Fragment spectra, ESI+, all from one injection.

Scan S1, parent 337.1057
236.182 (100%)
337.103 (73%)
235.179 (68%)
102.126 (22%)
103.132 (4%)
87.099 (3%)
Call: Best ion formula, uncertain: C18H18NaO5+. Another ion of the same compound would help confirm this. Some main peaks are unassigned, so the spectrum may be mixed. tR 0.6 min.

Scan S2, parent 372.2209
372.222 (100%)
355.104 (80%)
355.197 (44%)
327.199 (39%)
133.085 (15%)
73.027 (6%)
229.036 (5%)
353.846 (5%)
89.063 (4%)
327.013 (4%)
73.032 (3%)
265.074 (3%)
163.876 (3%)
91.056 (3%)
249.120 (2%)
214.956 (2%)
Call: Precursor loses NH3 to 355.197, CH3NO to 327.199. No confident formula. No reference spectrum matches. tR 0.2 min.

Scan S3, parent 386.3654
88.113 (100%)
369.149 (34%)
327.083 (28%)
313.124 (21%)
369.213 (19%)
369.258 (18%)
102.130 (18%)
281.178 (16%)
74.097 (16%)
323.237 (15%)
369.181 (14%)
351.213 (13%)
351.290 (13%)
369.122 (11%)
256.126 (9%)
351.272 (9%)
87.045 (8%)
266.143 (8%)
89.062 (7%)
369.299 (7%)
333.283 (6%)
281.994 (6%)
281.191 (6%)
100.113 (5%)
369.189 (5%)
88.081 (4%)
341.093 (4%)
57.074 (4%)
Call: By mass alone: 100.113 C6H14N+, 87.045 C4H7O2+, 74.097 C4H12N+. No confident formula. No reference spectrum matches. tR 0.9 min.

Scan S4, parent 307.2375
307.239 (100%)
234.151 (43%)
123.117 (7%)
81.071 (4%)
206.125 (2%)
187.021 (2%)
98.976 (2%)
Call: Composition C18H31N2O2+; not identified further. A better scan would help confirm this. tR 0.5 min.

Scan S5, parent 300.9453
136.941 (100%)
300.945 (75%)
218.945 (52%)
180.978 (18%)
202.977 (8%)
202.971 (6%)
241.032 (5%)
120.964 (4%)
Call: Reads as inorganic or metal-containing ion. tR 0.4 min.

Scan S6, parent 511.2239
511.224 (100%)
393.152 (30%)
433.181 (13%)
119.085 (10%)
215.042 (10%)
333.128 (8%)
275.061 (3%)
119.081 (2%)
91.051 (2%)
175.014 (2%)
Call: Precursor loses C6H6 to 433.181. By mass alone: 119.085 C9H11+, 119.081 C4H11N2O2+. No confident formula. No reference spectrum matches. tR 1.0 min.

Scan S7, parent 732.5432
732.551 (100%) <C36H78NO13+ precursor>
715.522 (13%) <C36H75O13+ (loss of NH3)>
547.335 (12%) <C24H51O13+>
133.086 (4%) <C6H13O3+>
177.114 (2%) <C11H15NO+•>
257.244 (2%)
455.331 (1%)
89.062 (1%)
184.071 (1%)
221.148 (1%)
Call: Ion C36H78NO13+, likely [M+NH4]+ of C36H74O13; structure open. tR 1.6 min.
Possible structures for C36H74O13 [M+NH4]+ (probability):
  CCCCCCCCCCCCOCCOCCOCCOCCOCCOCCOCCOCCOCCOCCOCCOCCO 0.18
  CCCCCCCCCCC(C)OCCOCCOCCOCCOCCOCCOCCOCCOCCOCCOCCOCCO (in silico) 0.04
  none of these 0.78

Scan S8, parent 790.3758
387.182 (100%) <C22H27O6+>
404.210 (54%) <C22H30NO6+>
790.382 (25%) <C44H56NO12+ precursor>
414.214 (10%) <C20H32NO8+>
415.220 (8%)
267.124 (8%) <C14H19O5+>
105.070 (6%) <C8H9+>
121.066 (4%)
369.171 (3%)
Call: Best ion formula, uncertain: C44H56NO12+. Another ion of the same compound would help confirm this. tR 0.5 min.

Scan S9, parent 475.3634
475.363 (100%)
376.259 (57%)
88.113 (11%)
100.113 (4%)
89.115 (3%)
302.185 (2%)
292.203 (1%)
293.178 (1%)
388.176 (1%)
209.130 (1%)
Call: By mass alone: 100.113 C6H14N+, 88.113 C5H14N+. Ranked ion formulas (unconfirmed): C27H47N4O3+, score 0.15. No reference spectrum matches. tR 0.5 min.

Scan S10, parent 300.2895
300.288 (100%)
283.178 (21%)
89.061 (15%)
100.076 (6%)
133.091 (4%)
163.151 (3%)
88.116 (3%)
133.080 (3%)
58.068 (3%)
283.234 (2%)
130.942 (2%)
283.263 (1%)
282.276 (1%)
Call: Best ion formula, uncertain: C18H38NO2+. tR 1.6 min.

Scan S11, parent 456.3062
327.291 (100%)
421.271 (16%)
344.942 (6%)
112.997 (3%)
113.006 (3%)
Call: Precursor loses H2O + NH3 to 421.271. Ranked ion formulas (unconfirmed): C23H42N3O6+, score 0.14. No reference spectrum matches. tR 1.6 min.

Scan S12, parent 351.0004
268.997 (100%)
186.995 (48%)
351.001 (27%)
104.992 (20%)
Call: Reads as salt cluster ion (C8H12O8Na5+). tR 0.4 min.

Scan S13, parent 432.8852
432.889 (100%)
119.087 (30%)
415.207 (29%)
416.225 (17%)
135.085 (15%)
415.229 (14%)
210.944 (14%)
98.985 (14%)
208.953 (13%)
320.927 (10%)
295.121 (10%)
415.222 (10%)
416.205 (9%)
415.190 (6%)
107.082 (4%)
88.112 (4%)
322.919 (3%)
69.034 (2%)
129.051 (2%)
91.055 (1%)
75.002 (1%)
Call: By mass alone: 119.087 C9H11+, 88.112 C5H14N+. No confident formula. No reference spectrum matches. tR 0.8 min.

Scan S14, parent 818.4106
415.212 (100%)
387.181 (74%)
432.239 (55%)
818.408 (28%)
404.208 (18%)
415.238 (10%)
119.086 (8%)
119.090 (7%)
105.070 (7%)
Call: By mass alone: 119.086 C9H11+, 105.070 C8H9+. No confident formula. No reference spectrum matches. tR 0.6 min.

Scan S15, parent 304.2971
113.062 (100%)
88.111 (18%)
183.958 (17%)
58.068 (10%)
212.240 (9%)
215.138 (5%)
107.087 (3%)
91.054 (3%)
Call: Composition C21H38N+; not identified further. tR 1.1 min.

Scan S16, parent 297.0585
116.054 (100%) <C5H10NS+>
297.056 (59%) <C9H17N2O5S2+ precursor>
148.025 (45%)
88.022 (25%) <C3H6NS+>
279.234 (8%)
210.170 (7%)
227.157 (6%)
98.097 (4%) <C6H12N+>
Call: Best ion formula, uncertain: C9H17N2O5S2+. tR 0.8 min.

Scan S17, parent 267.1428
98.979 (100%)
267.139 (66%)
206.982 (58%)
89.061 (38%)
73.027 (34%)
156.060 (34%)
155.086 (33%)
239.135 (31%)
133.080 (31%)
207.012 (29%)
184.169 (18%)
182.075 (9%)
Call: By mass alone: 89.061 C4H9O2+. Often a marker: 89.061 (polyethylene glycol unit); isomers are possible. No confident formula. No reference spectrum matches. tR 0.2 min.

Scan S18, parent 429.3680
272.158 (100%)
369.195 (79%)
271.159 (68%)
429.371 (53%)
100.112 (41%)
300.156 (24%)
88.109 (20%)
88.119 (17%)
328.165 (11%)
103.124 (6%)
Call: By mass alone: 103.124 C5H15N2+, 100.112 C6H14N+. No confident formula. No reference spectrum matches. tR 1.5 min.

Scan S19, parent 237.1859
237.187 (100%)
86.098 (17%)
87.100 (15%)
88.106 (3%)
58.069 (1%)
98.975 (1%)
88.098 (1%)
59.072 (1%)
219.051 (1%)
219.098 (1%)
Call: Best ion formula, uncertain: C14H23N2O+. What was isolated is the M+2 isotope of that ion. tR 0.7 min.

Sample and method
Organism: Homo sapiens
Run details: method: QTOF positive mode; material: subcutaneous adipose tissue; treatment: one hour after acute exercise
Study: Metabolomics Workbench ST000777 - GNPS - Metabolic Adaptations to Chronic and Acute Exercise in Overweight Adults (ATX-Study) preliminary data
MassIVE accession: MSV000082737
